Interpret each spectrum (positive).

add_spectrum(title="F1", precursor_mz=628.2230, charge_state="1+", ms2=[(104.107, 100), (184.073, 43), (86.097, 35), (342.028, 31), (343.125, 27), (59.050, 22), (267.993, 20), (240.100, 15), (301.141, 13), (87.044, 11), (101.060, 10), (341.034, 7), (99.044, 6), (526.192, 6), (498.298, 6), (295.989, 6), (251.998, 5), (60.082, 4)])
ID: Low-mass fragments fit 104.107 C5H14NO+, 101.060 C5H9O2+, 99.044 C5H7O2+, 87.044 C4H7O2+, 86.097 C5H12N+, 59.050 C3H7O+. Observed at 13.2 min.

add_spectrum(title="F2", precursor_mz=401.1062, charge_state="1+", ms2=[(168.077, 100, "C7H10N3O2+"), (127.033, 95, "C5H7N2S+"), (401.105, 59, "precursor"), (202.065, 40, "C7H12N3O2S+"), (357.140, 26), (234.036, 24), (201.057, 22), (170.092, 16, "C7H12N3O2+"), (301.126, 12), (156.059, 10, "C6H10N3S+"), (69.071, 9, "C5H9+")])
ID: Tentative composition C14H21N6O4S2+. Observed at 15.5 min.
Possible structures for C14H20N6O4S2 [M+H]+ (probability): ovothiol A disulfide, Cn1cnc(SSc2ncn(C)c2CC(N)C(=O)O)c1CC(N)C(=O)O, p=45%; something else, p=55%

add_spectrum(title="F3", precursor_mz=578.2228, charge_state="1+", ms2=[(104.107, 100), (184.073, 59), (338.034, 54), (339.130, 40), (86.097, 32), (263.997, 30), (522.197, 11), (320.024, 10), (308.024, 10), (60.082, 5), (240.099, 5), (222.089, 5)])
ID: Low-mass fragments fit 104.107 C5H14NO+, 86.097 C5H12N+. Observed at 14.4 min.

add_spectrum(title="F4", precursor_mz=401.1059, charge_state="1+", ms2=[(168.077, 100, "C7H10N3O2+"), (127.033, 96, "C5H7N2S+"), (401.104, 65, "precursor"), (202.065, 49, "C7H12N3O2S+"), (201.057, 30), (234.037, 29, "C7H12N3O2S2+"), (357.139, 24), (170.092, 17, "C7H12N3O2+"), (85.029, 17, "C4H5O2+"), (156.059, 11, "C6H10N3S+"), (181.086, 9, "C10H13O3+"), (301.126, 9), (128.040, 9), (200.049, 8, "C7H10N3O2S+"), (86.032, 8), (219.175, 7)])
ID: Tentative composition C14H21N6O4S2+. Observed at 14.5 min.
Possible structures for C14H20N6O4S2 [M+H]+ (probability): ovothiol A disulfide, Cn1cnc(SSc2ncn(C)c2CC(N)C(=O)O)c1CC(N)C(=O)O, p=45%; something else, p=55%

add_spectrum(title="F5", precursor_mz=321.0685, charge_state="1+", ms2=[(292.838, 100), (127.033, 90, "C5H7N2S+"), (202.065, 32, "C7H12N3O2S+"), (234.037, 32, "C7H12N3O2S2+"), (321.069, 31, "precursor"), (262.874, 25), (306.863, 20), (200.049, 20, "C7H10N3O2S+"), (168.077, 20, "C7H10N3O2+"), (230.838, 14), (293.838, 9), (248.848, 7), (274.828, 7), (59.050, 6, "C3H7O+"), (98.985, 5), (288.853, 5), (111.117, 5, "C8H15+"), (254.883, 5), (292.874, 5), (244.863, 5), (69.070, 5, "C5H9+"), (298.872, 4)])
ID: C10H17N4O4S2+; most likely C10H16N4O4S2 as [M+H]+. No structure assigned. Class: Carboxylic acids and derivatives. Observed at 13.8 min.
Possible structures for C10H16N4O4S2 [M+H]+ (probability): Cn1cnc(SSCC(N)C(=O)O)c1CC(N)C(=O)O (in silico), p=10%; something else, p=90%

add_spectrum(title="F6", precursor_mz=558.4213, charge_state="1+", ms2=[(59.050, 100, "C3H7O+"), (117.092, 23, "C6H13O2+"), (104.107, 14), (319.126, 13), (184.074, 6), (86.097, 5)])
ID: [M+NH4]+ of C27H56O10, probably PPG (9), CC(O)COC(C)COC(C)COC(C)COC(C)COC(C)COC(C)COC(C)COC(C)CO. Class: Organooxygen compounds. Observed at 12.9 min.
Possible structures for C27H56O10 [M+NH4]+ (probability): PPG (9), CC(O)COC(C)COC(C)COC(C)COC(C)COC(C)COC(C)COC(C)COC(C)CO, p=89%; something else, p=11%

add_spectrum(title="F7", precursor_mz=500.3792, charge_state="1+", ms2=[(59.050, 100, "C3H7O+"), (117.091, 34, "C6H13O2+"), (175.134, 9, "C9H19O3+"), (276.951, 9), (57.034, 8, "C3H5O+"), (184.073, 7)])
ID: [M+NH4]+ of C24H50O9, probably PPG (8), CC(O)COC(C)COC(C)COC(C)COC(C)COC(C)COC(C)COC(C)CO. Class: Organooxygen compounds. Observed at 12.8 min.
Possible structures for C24H50O9 [M+NH4]+ (probability): PPG (8), CC(O)COC(C)COC(C)COC(C)COC(C)COC(C)COC(C)COC(C)CO, p=71%; CC(O)COC(C)COC(C)COC(C)COCC(C)OCC(C)OCC(C)OCC(C)O, p=6%; something else, p=23%

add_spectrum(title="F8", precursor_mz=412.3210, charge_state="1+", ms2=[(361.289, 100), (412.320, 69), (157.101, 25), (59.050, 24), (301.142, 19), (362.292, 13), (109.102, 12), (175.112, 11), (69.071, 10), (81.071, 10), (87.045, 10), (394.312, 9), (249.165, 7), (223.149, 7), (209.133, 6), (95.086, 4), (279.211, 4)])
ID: Tentative composition C27H42NO2+. Observed at 13.1 min.

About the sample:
Sample origin: Bathymodiolus childressi
Mass spectrometer: Q Exactive
Preparation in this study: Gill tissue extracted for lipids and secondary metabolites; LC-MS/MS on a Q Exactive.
Sample: material: gill tissue
Dataset: Bathymodiolus comp
